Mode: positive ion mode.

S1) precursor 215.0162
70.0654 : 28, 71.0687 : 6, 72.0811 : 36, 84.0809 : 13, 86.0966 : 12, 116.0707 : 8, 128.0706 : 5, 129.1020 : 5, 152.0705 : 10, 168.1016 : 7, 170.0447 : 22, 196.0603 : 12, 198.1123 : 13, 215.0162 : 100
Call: Unassigned. Eluted at 21 s.

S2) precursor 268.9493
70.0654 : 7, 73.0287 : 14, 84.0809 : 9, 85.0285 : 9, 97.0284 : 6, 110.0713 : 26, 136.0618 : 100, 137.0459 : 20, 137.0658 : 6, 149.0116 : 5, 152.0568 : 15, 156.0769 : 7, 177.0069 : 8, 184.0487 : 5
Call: Not annotated. Eluted at 16 s.

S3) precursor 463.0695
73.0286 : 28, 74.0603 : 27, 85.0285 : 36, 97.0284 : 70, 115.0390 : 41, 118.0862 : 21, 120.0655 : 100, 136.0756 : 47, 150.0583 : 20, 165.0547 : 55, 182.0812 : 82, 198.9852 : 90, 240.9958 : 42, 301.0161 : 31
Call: Precursor loses C6H10O5 to 301.0161. By mass alone: 120.0655 C4H10NO3+, 118.0862 C5H12NO2+, 115.0390 C5H7O3+, 85.0285 C4H5O2+, 74.0603 C3H8NO+, 73.0286 C3H5O2+. Eluted at 19 s.

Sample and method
Organism or sample type: Mus musculus
MS platform: Q Exactive
Material: feces
Method: C18 UHPLC, Q Exactive, positive mode
Strain: C57BL/6N
Title: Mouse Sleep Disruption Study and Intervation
Tags: Sleep Disruption
Repository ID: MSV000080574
